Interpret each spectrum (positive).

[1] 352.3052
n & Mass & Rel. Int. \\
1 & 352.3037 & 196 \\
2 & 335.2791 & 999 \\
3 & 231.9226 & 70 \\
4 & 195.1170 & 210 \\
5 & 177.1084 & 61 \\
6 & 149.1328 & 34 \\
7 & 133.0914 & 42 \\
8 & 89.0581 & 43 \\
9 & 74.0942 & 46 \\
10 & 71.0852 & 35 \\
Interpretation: Losses from the precursor: NH3 to 335.2791. Retention 1.2 min.

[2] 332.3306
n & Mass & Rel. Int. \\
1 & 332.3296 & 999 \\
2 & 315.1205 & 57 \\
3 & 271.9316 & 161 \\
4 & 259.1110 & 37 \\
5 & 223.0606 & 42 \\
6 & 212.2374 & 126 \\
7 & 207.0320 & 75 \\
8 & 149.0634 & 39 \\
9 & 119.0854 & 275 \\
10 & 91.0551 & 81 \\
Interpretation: Best ion formula, uncertain: C23H42N+. Retention 1.1 min.

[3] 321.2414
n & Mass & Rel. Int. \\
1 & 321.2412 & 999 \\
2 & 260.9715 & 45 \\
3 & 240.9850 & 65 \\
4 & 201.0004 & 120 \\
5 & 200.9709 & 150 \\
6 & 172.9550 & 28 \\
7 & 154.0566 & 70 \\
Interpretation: Likely formula C20H32O3 ([M+H]+, ion C20H33O3+). Retention 1.1 min.

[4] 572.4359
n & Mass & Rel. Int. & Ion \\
1 & 572.4340 & 999 & C28H62NO10+ (precursor) \\
2 & 555.4058 & 368 & C28H59O10+ (loss of NH3) \\
3 & 462.1944 & 21 &  \\
4 & 449.1504 & 20 &  \\
5 & 265.1833 & 20 &  \\
6 & 229.2154 & 24 & C14H29O2+ \\
7 & 184.0725 & 30 &  \\
8 & 177.1095 & 36 &  \\
9 & 133.0845 & 33 &  \\
10 & 89.0594 & 20 & C4H9O2+ \\
Interpretation: Likely formula C28H58O10 ([M+NH4]+, ion C28H62NO10+). Likely class: Organooxygen compounds. This scan alone may not settle the call. Confidence 0.87. Retention 1.1 min.
Chance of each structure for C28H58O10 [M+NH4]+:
  CCCCCCCCCCOCCOCCOCCOCCOCCOCCOCCOCCOCCO, p=0.42
  CC(C)CCCCCCCOCCOCCOCCOCCOCCOCCOCCOCCOCCO, p=0.05
  other, p=0.53

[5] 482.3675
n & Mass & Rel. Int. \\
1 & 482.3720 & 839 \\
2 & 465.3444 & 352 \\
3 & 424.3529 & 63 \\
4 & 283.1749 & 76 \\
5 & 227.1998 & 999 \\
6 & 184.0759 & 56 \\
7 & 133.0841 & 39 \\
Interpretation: Unknown. Retention 1.3 min.

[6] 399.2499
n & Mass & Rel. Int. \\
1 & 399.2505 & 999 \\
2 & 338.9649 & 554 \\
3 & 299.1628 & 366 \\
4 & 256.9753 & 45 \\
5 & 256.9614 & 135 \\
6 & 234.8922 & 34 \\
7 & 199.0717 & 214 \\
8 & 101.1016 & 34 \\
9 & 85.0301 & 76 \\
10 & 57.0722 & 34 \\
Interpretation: Best ion formula, uncertain: C18H40O7P+. Retention 1.2 min.

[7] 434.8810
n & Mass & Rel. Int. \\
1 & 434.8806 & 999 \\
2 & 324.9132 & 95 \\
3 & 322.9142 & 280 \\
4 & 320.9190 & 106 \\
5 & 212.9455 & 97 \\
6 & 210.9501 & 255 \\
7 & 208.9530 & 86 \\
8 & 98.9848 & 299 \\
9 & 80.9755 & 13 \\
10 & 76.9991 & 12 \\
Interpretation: Reads as inorganic or metal-containing ion. Confidence 0.80. Retention 0.8 min.

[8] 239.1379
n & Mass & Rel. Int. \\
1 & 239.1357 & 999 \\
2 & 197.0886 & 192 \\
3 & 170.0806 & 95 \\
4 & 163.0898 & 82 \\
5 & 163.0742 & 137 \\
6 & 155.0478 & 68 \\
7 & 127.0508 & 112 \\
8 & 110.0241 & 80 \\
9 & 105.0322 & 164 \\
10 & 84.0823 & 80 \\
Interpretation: Small ions: 110.0241 C5H4NO2+. Retention 1.5 min.

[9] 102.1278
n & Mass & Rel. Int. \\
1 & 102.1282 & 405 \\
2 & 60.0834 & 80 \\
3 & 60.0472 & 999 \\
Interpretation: Best ion formula, uncertain: C6H16N+. Retention 1.4 min.

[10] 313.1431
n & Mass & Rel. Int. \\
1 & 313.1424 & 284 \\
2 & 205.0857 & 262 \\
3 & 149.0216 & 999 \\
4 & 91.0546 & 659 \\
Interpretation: The ion is C19H21O4+. Retention 1.1 min.

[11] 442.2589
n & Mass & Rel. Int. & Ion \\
1 & 442.2621 & 999 & C27H32N5O+ (precursor) \\
2 & 425.3069 & 142 &  \\
3 & 425.2339 & 113 & C27H29N4O+ (loss of NH3) \\
4 & 259.9755 & 104 &  \\
5 & 217.9307 & 104 &  \\
6 & 200.9837 & 62 &  \\
7 & 182.9732 & 47 &  \\
8 & 180.9737 & 59 &  \\
9 & 100.1119 & 552 & C6H14N+ \\
10 & 83.0883 & 87 &  \\
Interpretation: Best ion formula, uncertain: C27H32N5O+. Confidence 0.67. Retention 1.0 min.

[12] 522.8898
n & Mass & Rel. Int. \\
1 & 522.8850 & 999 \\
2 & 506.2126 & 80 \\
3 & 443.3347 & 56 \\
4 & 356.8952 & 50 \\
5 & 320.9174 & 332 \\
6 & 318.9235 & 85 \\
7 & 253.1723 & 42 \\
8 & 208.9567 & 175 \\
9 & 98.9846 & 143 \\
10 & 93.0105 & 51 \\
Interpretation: Reads as inorganic or metal-containing ion. Confidence 0.80. Retention 1.1 min.

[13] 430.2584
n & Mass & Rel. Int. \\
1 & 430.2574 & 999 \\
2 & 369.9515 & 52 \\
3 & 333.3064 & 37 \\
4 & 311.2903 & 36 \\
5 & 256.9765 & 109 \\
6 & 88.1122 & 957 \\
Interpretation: Small ions: 88.1122 C5H14N+. Ranked ion formulas (unconfirmed): C25H36NO5+ (score 0.31, explains 44%). Retention 1.0 min.

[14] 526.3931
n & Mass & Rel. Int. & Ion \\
1 & 526.3965 & 942 & C26H56NO9+ (precursor) \\
2 & 509.3679 & 268 & C26H53O9+ (loss of NH3) \\
3 & 465.3406 & 35 &  \\
4 & 397.1779 & 43 &  \\
5 & 385.2707 & 308 &  \\
6 & 227.2005 & 999 & C14H27O2+ \\
Interpretation: [M+NH4]+ of C26H52O9; probably CCCCCCCCCCCC(=O)OCCOCCOCCOCCOCCOCCOCCO or a near isomer. Likely class: Fatty Acyls. Confidence 0.72. Retention 1.2 min.
Chance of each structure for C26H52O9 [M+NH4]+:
  CCCCCCCCCCCC(=O)OCCOCCOCCOCCOCCOCCOCCO, p=0.72
  other, p=0.28

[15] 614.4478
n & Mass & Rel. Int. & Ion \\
1 & 614.4465 & 999 & C30H64NO11+ (precursor) \\
2 & 597.4243 & 197 &  \\
3 & 555.1654 & 80 &  \\
4 & 555.1422 & 21 &  \\
5 & 496.1546 & 30 &  \\
6 & 359.2831 & 17 &  \\
7 & 227.2227 & 30 &  \\
8 & 227.1996 & 527 & C14H27O2+ \\
9 & 177.1097 & 16 &  \\
10 & 133.0851 & 16 &  \\
Interpretation: [M+NH4]+ of C30H60O11; a weak lead is CCCCCCCCCCCC(=O)OCCOCCOCCOCCOCCOCCOCCOCCOCCO or something close to it. Confidence 0.64. Retention 1.3 min.
Chance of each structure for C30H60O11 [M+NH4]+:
  CCCCCCCCCCCC(=O)OCCOCCOCCOCCOCCOCCOCCOCCOCCO, p=0.64
  other, p=0.36

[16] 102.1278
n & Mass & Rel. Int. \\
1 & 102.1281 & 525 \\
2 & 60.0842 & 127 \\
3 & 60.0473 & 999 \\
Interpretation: Best ion formula, uncertain: C6H16N+. Retention 0.9 min.

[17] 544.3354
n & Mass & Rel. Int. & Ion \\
1 & 544.3378 & 999 & C28H51NO7P+ (precursor) \\
2 & 485.2490 & 78 &  \\
3 & 484.1180 & 31 &  \\
4 & 462.2896 & 31 &  \\
5 & 184.0744 & 556 & C12H10NO+ \\
6 & 125.0019 & 60 &  \\
7 & 100.1127 & 28 & C6H14N+ \\
Interpretation: Tentatively the lipid LPC 20:4 (C28H50NO7P, [M+H]+). Confidence 0.59. Retention 1.2 min.

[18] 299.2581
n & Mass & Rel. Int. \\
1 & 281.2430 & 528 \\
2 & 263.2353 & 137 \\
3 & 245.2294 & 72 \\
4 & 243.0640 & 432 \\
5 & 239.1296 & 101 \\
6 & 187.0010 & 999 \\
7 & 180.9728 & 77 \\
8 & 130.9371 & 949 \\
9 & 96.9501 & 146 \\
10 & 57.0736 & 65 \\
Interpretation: Best ion formula, uncertain: C18H35O3+. This scan alone may not settle the call. Some main peaks are unassigned, so the spectrum may be mixed. Retention 1.0 min.

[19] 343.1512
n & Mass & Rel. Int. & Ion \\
1 & 163.0753 & 999 & C10H11O2+ \\
2 & 105.0352 & 267 &  \\
3 & 77.0412 & 31 &  \\
Interpretation: Best ion formula, uncertain: C20H23O5+. This ion alone may not settle the call. Confidence 0.57. Retention 0.9 min.

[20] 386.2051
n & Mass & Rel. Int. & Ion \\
1 & 386.2090 & 194 & C19H33NO5P+ (precursor) \\
2 & 369.1812 & 999 & C19H30O5P+ (loss of NH3) \\
3 & 313.1201 & 859 & C15H22O5P+ (loss of C4H11N) \\
4 & 257.0573 & 96 & C11H14O5P+ \\
5 & 175.0158 & 48 & C6H8O4P+ \\
6 & 83.0500 & 64 &  \\
Interpretation: Best ion formula, uncertain: C19H33NO5P+. Confidence 0.57. Retention 0.9 min.

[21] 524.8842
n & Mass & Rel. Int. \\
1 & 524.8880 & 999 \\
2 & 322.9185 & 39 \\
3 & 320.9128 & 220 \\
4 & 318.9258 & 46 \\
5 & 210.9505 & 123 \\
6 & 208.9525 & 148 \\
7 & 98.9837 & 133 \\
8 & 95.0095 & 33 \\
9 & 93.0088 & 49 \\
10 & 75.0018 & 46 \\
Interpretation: Reads as inorganic or metal-containing ion. Confidence 0.80. Retention 1.0 min.

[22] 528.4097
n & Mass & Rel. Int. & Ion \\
1 & 528.4083 & 999 & C26H58NO9+ (precursor) \\
2 & 519.8640 & 20 &  \\
3 & 511.3827 & 374 & C26H55O9+ (loss of NH3) \\
4 & 387.2542 & 218 &  \\
5 & 371.2203 & 24 &  \\
6 & 221.1342 & 28 &  \\
7 & 185.1947 & 19 &  \\
8 & 177.1129 & 46 &  \\
9 & 133.0847 & 50 & C6H13O3+ \\
10 & 89.0596 & 43 & C4H9O2+ \\
Interpretation: [M+NH4]+ of C26H54O9; a weak lead is CCCCCCCCCCOCCOCCOCCOCCOCCOCCOCCOCCO or something close to it. Confidence 0.57. Retention 1.1 min.
Chance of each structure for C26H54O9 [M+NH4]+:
  CCCCCCCCCCOCCOCCOCCOCCOCCOCCOCCOCCO, p=0.57
  other, p=0.43

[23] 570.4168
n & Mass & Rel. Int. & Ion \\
1 & 570.4162 & 999 & C28H60NO10+ (precursor) \\
2 & 553.3902 & 247 & C28H57O10+ (loss of NH3) \\
3 & 511.2441 & 234 &  \\
4 & 465.2336 & 57 &  \\
5 & 387.2556 & 26 &  \\
6 & 365.2727 & 69 &  \\
7 & 227.1994 & 736 & C14H27O2+ \\
8 & 184.0702 & 29 &  \\
9 & 146.9797 & 86 &  \\
Interpretation: [M+NH4]+ of C28H56O10; a weak lead is CCCCCCCCCCCC(=O)OCCOCCOCCOCCOCCOCCOCCOCCO or something close to it. Confidence 0.61. Retention 1.3 min.
Chance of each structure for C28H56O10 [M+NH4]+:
  CCCCCCCCCCCC(=O)OCCOCCOCCOCCOCCOCCOCCOCCO, p=0.61
  other, p=0.39

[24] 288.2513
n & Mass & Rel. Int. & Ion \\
1 & 288.2520 & 999 & C16H34NO3+ (precursor) \\
2 & 271.2167 & 30 &  \\
3 & 271.1339 & 34 &  \\
4 & 270.2442 & 77 &  \\
5 & 253.2157 & 70 & C16H29O2+ (loss of H2O + NH3) \\
6 & 227.1994 & 255 & C14H27O2+ (loss of C2H7NO) \\
7 & 191.1812 & 40 &  \\
8 & 135.1192 & 42 &  \\
9 & 106.0866 & 280 & C4H12NO2+ \\
10 & 88.0762 & 127 & C4H10NO+ \\
Interpretation: [M+H]+ of C16H33NO3; a weak lead is Lauryl diethanolamide, CCCCCCCCCCCC(=O)N(CCO)CCO or something close to it. This scan alone may not settle the call. Confidence 0.56. Retention 0.9 min.
Chance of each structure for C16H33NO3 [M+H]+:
  Lauryl diethanolamide, CCCCCCCCCCCC(=O)N(CCO)CCO, p=0.46
  other, p=0.54

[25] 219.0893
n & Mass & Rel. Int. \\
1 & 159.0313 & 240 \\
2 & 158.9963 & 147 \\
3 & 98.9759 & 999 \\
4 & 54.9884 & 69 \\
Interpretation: Reads as metal adduct ion. Confidence 0.71. Retention 1.1 min.

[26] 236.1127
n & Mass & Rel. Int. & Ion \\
1 & 236.1129 & 478 & C9H18NO6+ (precursor) \\
2 & 219.1380 & 79 &  \\
3 & 194.1235 & 75 &  \\
4 & 194.0930 & 112 &  \\
5 & 176.0635 & 214 &  \\
6 & 159.0652 & 999 & C7H11O4+ (loss of C2H7NO2) \\
7 & 123.0629 & 119 &  \\
8 & 98.9744 & 111 &  \\
9 & 87.0995 & 142 &  \\
10 & 86.0957 & 295 &  \\
Interpretation: The ion is C9H18NO6+. This scan alone may not settle the call. Confidence 0.94. Retention 1.5 min.

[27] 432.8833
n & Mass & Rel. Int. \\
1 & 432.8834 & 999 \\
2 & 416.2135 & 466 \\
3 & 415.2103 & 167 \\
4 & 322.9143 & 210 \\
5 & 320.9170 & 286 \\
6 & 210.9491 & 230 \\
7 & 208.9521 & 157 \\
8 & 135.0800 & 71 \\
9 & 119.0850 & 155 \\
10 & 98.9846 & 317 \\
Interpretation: Reads as inorganic or metal-containing ion. Confidence 0.80. Retention 0.7 min.

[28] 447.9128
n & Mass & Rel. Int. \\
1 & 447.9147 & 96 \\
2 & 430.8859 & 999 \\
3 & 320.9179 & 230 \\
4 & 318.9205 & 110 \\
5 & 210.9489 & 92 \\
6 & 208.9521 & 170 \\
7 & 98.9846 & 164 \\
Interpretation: Reads as inorganic or metal-containing ion. Confidence 0.80. Retention 0.8 min.

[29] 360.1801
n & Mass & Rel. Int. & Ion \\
1 & 360.1802 & 56 & C20H26NO5+ (precursor) \\
2 & 343.1530 & 189 & C20H23O5+ (loss of NH3) \\
3 & 163.0750 & 999 & C10H11O2+ \\
4 & 105.0339 & 237 & C7H5O+ \\
Interpretation: [M+NH4]+ of C20H22O5; a weak lead is Di(propylene glycol) dibenzoate, CC(COCC(C)OC(=O)c1ccccc1)OC(=O)c1ccccc1 or something close to it. Confidence 0.58. Retention 0.9 min.
Chance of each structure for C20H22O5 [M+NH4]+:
  Di(propylene glycol) dibenzoate, CC(COCC(C)OC(=O)c1ccccc1)OC(=O)c1ccccc1, p=0.40
  3-(3-benzoyloxypropoxy)propyl benzoate, O=C(OCCCOCCCOC(=O)c1ccccc1)c1ccccc1, p=0.08
  2-(2-benzoyloxypropoxy)propyl benzoate, CC(COC(=O)c1ccccc1)OCC(C)OC(=O)c1ccccc1, p=0.04
  2-(1-benzoyloxypropan-2-yloxy)propyl benzoate, CC(COC(=O)c1ccccc1)OC(C)COC(=O)c1ccccc1, p=0.03
  other, p=0.45

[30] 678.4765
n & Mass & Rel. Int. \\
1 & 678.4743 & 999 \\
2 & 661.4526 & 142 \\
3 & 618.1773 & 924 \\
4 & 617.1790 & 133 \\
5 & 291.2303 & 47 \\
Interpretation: Best ion formula, uncertain: C35H68NO11+. Retention 1.3 min.

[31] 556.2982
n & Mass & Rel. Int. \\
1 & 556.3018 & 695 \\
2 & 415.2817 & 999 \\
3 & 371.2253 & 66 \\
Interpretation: Best ion formula, uncertain: C28H47NO8P+. This scan alone may not settle the call. Retention 1.5 min.

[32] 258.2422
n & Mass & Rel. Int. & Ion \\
1 & 258.2410 & 999 & C15H32NO2+ (precursor) \\
2 & 241.2152 & 58 & C15H29O2+ (loss of NH3) \\
3 & 241.1739 & 44 &  \\
4 & 240.2316 & 307 & C15H30NO+ (loss of H2O) \\
5 & 230.2463 & 669 & C14H32NO+ (loss of CO) \\
6 & 157.0137 & 67 &  \\
7 & 98.9758 & 73 &  \\
8 & 72.0443 & 42 & C3H6NO+ \\
9 & 62.0641 & 61 &  \\
10 & 57.0698 & 40 & C4H9+ \\
Interpretation: Best ion formula, uncertain: C15H32NO2+. Confidence 0.79. Retention 1.3 min.

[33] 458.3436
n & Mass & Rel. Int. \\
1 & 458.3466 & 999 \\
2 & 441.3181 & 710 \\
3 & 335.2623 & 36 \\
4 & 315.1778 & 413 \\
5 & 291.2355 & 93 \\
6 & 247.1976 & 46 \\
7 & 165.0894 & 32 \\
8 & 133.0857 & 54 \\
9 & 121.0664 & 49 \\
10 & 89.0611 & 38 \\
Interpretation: Losses from the precursor: NH3 to 441.3181. Small ions: 133.0857 C6H13O3+. Retention 1.6 min.

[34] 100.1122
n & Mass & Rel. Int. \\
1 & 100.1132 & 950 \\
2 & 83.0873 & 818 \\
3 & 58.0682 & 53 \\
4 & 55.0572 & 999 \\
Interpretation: The ion is C6H14N+. This scan alone may not settle the call. Retention 1.0 min.

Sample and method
Species: Homo sapiens
Material: plasma
Study: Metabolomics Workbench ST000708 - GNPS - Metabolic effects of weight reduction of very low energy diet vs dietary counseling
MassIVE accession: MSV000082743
